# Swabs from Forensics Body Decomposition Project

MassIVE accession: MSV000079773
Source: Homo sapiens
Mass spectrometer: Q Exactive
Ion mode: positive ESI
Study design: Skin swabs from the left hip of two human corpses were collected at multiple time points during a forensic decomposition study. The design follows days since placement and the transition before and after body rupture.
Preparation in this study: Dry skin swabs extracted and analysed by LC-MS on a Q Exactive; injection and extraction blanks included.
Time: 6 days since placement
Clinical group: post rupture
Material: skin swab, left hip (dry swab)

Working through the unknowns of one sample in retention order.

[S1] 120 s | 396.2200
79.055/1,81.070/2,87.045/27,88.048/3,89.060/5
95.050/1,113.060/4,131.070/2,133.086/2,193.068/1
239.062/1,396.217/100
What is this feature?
Ion formula probably C24H30NO4+.
Assigned peaks: 81.070 = C6H9+ | 87.045 = C4H7O2+ | 95.050 = C6H7O+ | 113.060 = C6H9O2+ | 131.070 = C6H11O3+ | 396.217 = precursor

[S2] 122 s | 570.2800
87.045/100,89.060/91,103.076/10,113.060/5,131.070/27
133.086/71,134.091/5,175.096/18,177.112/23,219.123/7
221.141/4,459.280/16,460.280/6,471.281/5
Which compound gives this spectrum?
Low-mass fragments fit 89.060 C4H9O2+, 87.045 C4H7O2+. Often a marker: 89.060 (polyethylene glycol unit); isomers are possible. Formula candidates: C30H40N3O8+ (90% of fragment height). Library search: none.

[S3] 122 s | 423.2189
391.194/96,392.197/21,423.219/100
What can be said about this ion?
C17H36NaO10+; most likely C17H36O10 as [M+Na]+. No structure assigned. Another ion of the same compound would help confirm this.
Assigned peaks: 391.194 = C16H32NaO9+ (loss of CH4O) | 423.219 = precursor

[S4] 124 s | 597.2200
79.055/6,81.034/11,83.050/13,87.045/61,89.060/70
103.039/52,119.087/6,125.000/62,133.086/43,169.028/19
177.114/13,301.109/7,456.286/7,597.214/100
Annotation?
Low-mass fragments fit 89.060 C4H9O2+, 87.045 C4H7O2+, 79.055 C6H7+. Often a marker: 89.060 (polyethylene glycol unit); isomers are possible. Formula: undetermined. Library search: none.

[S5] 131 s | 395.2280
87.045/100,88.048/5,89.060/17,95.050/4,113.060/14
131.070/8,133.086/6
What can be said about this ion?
C18H35O9+; most likely C18H34O9 as [M+H]+. No structure assigned.
Assigned peaks: 87.045 = C4H7O2+ | 89.060 = C4H9O2+ | 113.060 = C6H9O2+ | 131.070 = C6H11O3+
Possible structures for C18H34O9 [M+H]+ (probability): 0.17 C=COCCOCCOCCOCCOCCOCCOCCOC(C)=O | 0.05 C=COCCOCCOCCOCCOCCOCCOCCC(=O)OC | 0.04 C#COCCOCCOCCOCCOCCOCCOCCOCCO | 0.03 CC(=O)OCCOCCOCCOCCOCCOCC1COC(C)(C)O1 (in silico) | 0.71 not listed

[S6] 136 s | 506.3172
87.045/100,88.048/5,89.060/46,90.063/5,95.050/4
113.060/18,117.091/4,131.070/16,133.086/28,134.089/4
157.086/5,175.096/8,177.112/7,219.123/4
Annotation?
Ion formula probably C21H48NO12+. Class: Organooxygen compounds.
Assigned peaks: 87.045 = C4H7O2+ | 89.060 = C4H9O2+ | 113.060 = C6H9O2+ | 131.070 = C6H11O3+ | 157.086 = C8H13O3+ | 175.096 = C8H15O4+
Possible structures for C21H44O12 [M+NH4]+ (probability): 0.10 OCCOCCOCC(COCCOCCO)(COCCOCCO)COCCOCCO | 0.05 COC(O)COCCOCCOCCOCCOCCOCCOCCOCCOCCO | 0.85 not listed

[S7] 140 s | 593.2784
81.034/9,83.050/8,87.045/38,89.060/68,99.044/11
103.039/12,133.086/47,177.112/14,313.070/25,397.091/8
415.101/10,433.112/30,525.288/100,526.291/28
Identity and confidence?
Low-mass fragments fit 89.060 C4H9O2+, 87.045 C4H7O2+. Often a marker: 89.060 (polyethylene glycol unit); isomers are possible. Formula: undetermined. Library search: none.

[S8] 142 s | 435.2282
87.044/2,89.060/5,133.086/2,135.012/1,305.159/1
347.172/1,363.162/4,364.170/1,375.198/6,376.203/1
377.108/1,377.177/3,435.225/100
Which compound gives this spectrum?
Low-mass fragments fit 89.060 C4H9O2+, 87.044 C4H7O2+. Often a marker: 89.060 (polyethylene glycol unit); isomers are possible. Formula: undetermined. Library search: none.

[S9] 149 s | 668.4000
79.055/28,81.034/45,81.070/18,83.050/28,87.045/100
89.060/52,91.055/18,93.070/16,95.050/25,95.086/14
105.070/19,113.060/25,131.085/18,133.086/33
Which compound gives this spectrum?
Low-mass fragments fit 89.060 C4H9O2+, 87.045 C4H7O2+, 81.070 C6H9+, 79.055 C6H7+. Often a marker: 89.060 (polyethylene glycol unit); isomers are possible. Formula candidates: C35H58NO11+ (100% of fragment height). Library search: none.

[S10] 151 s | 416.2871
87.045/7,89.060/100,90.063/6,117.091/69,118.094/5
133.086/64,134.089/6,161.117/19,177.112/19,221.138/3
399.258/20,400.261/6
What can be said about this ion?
C18H42NO9+; most likely C18H38O9 as [M+NH4]+. No structure assigned. Class: Organooxygen compounds. A better scan would help confirm this.
Assigned peaks: 87.045 = C4H7O2+ | 89.060 = C4H9O2+ | 117.091 = C6H13O2+ | 161.117 = C8H17O3+ | 399.258 = C18H39O9+ (loss of NH3)
Possible structures for C18H38O9 [M+NH4]+ (probability): 0.30 3,6,9,12,15,18,21,24-octaoxahexacosan-1-ol, CCOCCOCCOCCOCCOCCOCCOCCOCCO | 0.70 not listed

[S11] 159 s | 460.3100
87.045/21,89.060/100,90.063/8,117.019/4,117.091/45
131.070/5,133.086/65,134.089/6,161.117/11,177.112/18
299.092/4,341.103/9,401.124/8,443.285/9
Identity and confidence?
Likely PEG-10EO, CCOCCOCCOCCOCCOCCOCCOCCOCCOCCO (C20H42O10, [M+NH4]+). Class: Organooxygen compounds.
Assigned peaks: 87.045 = C4H7O2+ | 89.060 = C4H9O2+ | 117.019 = C4H5O4+ | 117.091 = C6H13O2+ | 131.070 = C6H11O3+ | 161.117 = C8H17O3+ | 443.285 = C20H43O10+ (loss of NH3)
Possible structures for C20H42O10 [M+NH4]+ (probability): 0.71 PEG-10EO, CCOCCOCCOCCOCCOCCOCCOCCOCCOCCO | 0.29 not listed

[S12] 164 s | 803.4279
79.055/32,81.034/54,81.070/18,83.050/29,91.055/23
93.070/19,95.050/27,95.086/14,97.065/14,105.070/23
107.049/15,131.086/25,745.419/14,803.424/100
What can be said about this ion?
Low-mass fragments fit 81.070 C6H9+, 79.055 C6H7+. Formula: undetermined. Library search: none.

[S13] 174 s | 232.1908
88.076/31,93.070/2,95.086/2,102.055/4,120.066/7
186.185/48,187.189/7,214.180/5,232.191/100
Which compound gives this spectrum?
[M+H]+ of C12H25NO3; a weak lead is 3-hydroxy-2-(nonylamino)propanoic acid, CCCCCCCCCNC(CO)C(=O)O or something close to it.
Assigned peaks: 88.076 = C4H10NO+ (loss of C8H16O2) | 93.070 = C7H9+ (loss of C5H17NO3) | 95.086 = C7H11+ (loss of C5H15NO3) | 102.055 = C4H8NO2+ (loss of C8H18O) | 120.066 = C4H10NO3+ (loss of C8H16) | 186.185 = C11H24NO+ (loss of CH2O2) | 214.180 = C12H24NO2+ (loss of H2O) | 232.191 = precursor

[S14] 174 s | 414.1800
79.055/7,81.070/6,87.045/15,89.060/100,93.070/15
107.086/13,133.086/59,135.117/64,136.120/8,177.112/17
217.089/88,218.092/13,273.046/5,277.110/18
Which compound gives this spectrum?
Low-mass fragments fit 89.060 C4H9O2+, 87.045 C4H7O2+, 81.070 C6H9+, 79.055 C6H7+. Often a marker: 89.060 (polyethylene glycol unit); isomers are possible. Formula: undetermined. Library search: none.

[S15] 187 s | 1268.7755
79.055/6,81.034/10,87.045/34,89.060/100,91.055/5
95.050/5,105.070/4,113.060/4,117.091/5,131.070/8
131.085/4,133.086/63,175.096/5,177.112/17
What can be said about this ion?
C56H118NO29+; most likely C56H114O29 as [M+NH4]+. No structure assigned.
Assigned peaks: 79.055 = C6H7+ | 81.034 = C5H5O+ | 87.045 = C4H7O2+ | 89.060 = C4H9O2+ | 91.055 = C7H7+ | 95.050 = C6H7O+ | 105.070 = C8H9+ | 117.091 = C6H13O2+ | 131.070 = C6H11O3+ | 131.085 = C10H11+ | 175.096 = C8H15O4+
Possible structures for C56H114O29 [M+NH4]+ (probability): 0.51 OCCOCCOCCOCCOCCOCCOCCOCCOCCOCCOCCOCCOCCOCCOCCOCCOCCOCCOCCOCCOCCOCCOCCOCCOCCOCCOCCOCCO | 0.49 not listed
